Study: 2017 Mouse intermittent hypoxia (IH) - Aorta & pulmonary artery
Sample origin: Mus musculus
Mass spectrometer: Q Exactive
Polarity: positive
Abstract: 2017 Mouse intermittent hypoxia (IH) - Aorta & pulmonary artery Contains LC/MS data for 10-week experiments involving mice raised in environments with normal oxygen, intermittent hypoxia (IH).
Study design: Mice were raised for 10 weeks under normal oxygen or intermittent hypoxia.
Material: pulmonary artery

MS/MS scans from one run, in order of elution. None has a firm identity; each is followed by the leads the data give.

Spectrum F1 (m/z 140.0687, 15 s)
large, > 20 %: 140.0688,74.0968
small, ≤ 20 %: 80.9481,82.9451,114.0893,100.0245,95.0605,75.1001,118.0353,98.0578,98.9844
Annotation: By mass alone: 95.0605 C5H7N2+.

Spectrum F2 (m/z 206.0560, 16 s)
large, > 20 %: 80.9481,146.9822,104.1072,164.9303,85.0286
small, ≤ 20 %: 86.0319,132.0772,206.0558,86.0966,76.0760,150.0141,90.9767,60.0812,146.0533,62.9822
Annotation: Tentative composition C5H14NNaO4P+. This spectrum alone may not be enough to confirm it. Some main peaks are unassigned, so the spectrum may be mixed.

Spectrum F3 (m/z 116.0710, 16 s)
large, > 20 %: 70.0655 [C4H8N+ (CH2O2 lost)],72.0811 [C4H10N+ (CO2 lost)],116.0709 [C5H10NO2+ (precursor)]
small, ≤ 20 %: 71.0688
Annotation: Tentatively Proline, O=C(O)C1CCCN1 (C5H9NO2, [M+H]+). Likely class: Carboxylic acids and derivatives. Estimated probability 0.66.
Chance of each structure for C5H9NO2 [M+H]+: Proline, O=C(O)C1CCCN1, p=66%; 2-imino-3-methylbutanoic acid, CC(C)C(=N)C(=O)O, p=4%; 2-(prop-1-enylamino)acetic acid, CC=CNCC(=O)O, p=3%; something else, p=27%
